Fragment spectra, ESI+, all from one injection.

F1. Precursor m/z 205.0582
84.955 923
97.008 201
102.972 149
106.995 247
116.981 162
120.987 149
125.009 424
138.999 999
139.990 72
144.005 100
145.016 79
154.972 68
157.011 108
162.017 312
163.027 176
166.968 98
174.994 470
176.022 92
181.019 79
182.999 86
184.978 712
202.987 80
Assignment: Best ion formula, uncertain: C6H15NaO4P+. Another ion of the same compound would help confirm this. Much of the strong signal is not assigned to this ion. Elutes at 5.9 min.

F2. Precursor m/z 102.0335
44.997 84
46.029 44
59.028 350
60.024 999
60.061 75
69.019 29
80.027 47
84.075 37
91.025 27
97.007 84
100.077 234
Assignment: Precursor loses C2H2O to 60.024, HNCO to 59.028. Elutes at 5.6 min.

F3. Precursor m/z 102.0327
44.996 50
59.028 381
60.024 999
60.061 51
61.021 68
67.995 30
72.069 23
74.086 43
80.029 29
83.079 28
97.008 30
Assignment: Precursor loses C2H2O to 60.024, HNCO to 59.028. Elutes at 6.2 min.

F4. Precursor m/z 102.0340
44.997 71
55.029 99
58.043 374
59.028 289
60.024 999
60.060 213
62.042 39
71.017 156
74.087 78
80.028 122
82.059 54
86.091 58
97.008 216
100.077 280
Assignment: Precursor loses C2H2O to 60.024, HNCO to 59.028. Elutes at 5.2 min.

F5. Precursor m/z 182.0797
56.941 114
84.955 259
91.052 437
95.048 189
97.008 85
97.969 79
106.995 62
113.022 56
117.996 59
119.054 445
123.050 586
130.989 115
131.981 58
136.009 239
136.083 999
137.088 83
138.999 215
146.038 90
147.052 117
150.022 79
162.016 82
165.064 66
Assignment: Best ion formula, uncertain: C9H12NO3+. Much of the strong signal is not assigned to this ion. Elutes at 0.9 min.

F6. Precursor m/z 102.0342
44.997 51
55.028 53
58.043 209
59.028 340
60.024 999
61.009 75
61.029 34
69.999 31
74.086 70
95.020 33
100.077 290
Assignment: Precursor loses C2H2O to 60.024. Elutes at 6.1 min.

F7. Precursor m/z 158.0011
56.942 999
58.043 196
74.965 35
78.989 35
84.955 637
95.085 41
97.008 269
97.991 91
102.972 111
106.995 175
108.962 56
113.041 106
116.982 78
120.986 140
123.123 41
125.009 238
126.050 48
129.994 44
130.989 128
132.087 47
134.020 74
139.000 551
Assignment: Reads as calcium adduct ion (CaC6H7ONa+). This scan alone may not settle the call. Elutes at 2.1 min.

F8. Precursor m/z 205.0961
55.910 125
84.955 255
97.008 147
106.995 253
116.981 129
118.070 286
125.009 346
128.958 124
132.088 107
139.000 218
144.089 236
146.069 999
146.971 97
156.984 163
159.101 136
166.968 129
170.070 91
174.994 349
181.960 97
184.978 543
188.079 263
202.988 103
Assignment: Ion C11H13N2O2+, likely [M+H]+ of C11H12N2O2; structure open. Much of the strong signal is not assigned to this ion. Elutes at 1.9 min.

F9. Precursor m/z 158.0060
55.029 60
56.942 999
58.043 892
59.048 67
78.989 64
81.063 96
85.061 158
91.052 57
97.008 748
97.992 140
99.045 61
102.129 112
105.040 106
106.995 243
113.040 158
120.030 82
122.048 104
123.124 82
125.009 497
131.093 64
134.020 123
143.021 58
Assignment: No confident match or formula. Elutes at 6.1 min.

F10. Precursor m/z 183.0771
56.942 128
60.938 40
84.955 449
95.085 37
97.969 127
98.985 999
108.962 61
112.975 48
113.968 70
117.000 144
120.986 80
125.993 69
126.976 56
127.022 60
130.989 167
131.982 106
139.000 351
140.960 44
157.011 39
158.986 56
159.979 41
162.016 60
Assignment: Best ion formula, uncertain: C6H16O4P+. This spectrum alone may not be enough to confirm it. Much of the strong signal is not assigned to this ion. Elutes at 5.8 min.

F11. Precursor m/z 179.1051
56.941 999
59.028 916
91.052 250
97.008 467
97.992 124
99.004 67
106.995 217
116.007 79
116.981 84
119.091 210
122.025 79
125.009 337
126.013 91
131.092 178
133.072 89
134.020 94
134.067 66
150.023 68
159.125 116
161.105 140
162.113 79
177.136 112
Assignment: Ion formula C11H15O2+; adduct and structure open. This scan alone may not settle the call. Much of the strong signal is not assigned to this ion. Elutes at 5.9 min.

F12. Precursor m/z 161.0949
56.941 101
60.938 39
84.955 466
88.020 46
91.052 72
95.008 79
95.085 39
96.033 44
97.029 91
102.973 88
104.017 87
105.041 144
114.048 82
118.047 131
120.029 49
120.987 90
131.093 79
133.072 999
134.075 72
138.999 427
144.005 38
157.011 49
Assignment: Best ion formula, uncertain: C11H13O+. This scan alone may not settle the call. Much of the strong signal is not assigned to this ion. Elutes at 6.1 min.

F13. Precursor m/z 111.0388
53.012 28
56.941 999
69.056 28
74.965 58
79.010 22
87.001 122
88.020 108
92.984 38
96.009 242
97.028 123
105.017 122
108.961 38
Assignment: No confident match or formula. Elutes at 4.8 min.

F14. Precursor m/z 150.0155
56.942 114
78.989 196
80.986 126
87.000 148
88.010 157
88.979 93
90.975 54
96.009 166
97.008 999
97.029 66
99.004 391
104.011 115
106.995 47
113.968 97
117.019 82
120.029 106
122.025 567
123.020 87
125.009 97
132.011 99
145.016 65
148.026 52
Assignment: Precursor loses CH2O2 to 104.011. Elutes at 3.0 min.

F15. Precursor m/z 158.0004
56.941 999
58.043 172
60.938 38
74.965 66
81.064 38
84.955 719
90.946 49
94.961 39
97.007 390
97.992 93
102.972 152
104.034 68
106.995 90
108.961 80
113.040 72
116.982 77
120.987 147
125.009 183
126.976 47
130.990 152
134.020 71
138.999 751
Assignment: Reads as calcium adduct ion (CaC6H7ONa+). This scan alone may not settle the call. Elutes at 3.8 min.

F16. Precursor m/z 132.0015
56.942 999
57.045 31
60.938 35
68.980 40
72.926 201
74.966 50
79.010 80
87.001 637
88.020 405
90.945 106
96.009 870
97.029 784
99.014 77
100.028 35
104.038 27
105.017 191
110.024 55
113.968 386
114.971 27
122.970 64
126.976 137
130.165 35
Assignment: Unknown. Elutes at 2.8 min.

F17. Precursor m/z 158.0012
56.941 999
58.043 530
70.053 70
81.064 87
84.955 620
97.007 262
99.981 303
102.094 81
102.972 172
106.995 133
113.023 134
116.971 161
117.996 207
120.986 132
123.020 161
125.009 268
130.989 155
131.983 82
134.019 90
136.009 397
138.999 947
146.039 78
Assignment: Reads as calcium adduct ion (CaC6H7ONa+). This scan alone may not settle the call. Elutes at 1.0 min.

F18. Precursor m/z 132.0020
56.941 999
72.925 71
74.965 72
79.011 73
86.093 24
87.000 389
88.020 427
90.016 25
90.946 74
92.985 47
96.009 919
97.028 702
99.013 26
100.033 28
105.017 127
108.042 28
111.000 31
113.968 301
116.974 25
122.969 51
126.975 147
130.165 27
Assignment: No annotation. Elutes at 2.2 min.

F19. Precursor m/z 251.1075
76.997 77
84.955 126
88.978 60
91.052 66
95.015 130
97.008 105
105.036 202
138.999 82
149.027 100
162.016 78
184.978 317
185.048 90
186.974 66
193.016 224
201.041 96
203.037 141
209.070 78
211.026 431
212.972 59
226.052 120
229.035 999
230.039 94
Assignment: Reads as calcium adduct ion (CaC8H23N2O2S+). Elutes at 5.9 min.

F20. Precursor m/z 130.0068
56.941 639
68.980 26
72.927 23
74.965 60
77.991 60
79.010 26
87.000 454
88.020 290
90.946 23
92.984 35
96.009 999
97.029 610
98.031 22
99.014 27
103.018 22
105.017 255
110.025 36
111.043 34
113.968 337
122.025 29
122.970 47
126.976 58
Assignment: Unassigned. Elutes at 3.9 min.

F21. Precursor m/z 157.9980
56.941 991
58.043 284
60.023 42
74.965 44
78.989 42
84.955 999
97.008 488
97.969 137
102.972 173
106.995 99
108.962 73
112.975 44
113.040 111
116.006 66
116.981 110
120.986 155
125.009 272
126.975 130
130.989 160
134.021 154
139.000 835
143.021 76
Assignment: Precursor loses HCN to 130.989. Elutes at 3.6 min.

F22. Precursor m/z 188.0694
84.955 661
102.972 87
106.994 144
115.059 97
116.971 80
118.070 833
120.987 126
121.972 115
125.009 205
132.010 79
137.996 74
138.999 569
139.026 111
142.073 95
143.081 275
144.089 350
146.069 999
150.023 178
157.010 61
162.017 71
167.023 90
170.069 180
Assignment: Best ion formula, uncertain: C11H10NO2+. Another ion of the same compound would help confirm this. Much of the strong signal is not assigned to this ion. Elutes at 2.0 min.

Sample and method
Source: Taonia atomaria
Instrument: LCMS-qTOF
Preparation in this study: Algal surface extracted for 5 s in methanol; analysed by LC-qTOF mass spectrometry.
Material: algal surface extract
Extract: methanol, 5 s surface dip
Project: Taonia atomaria EMPREINTES project
Tags: Seaweed Surface Metabolomics
Accession: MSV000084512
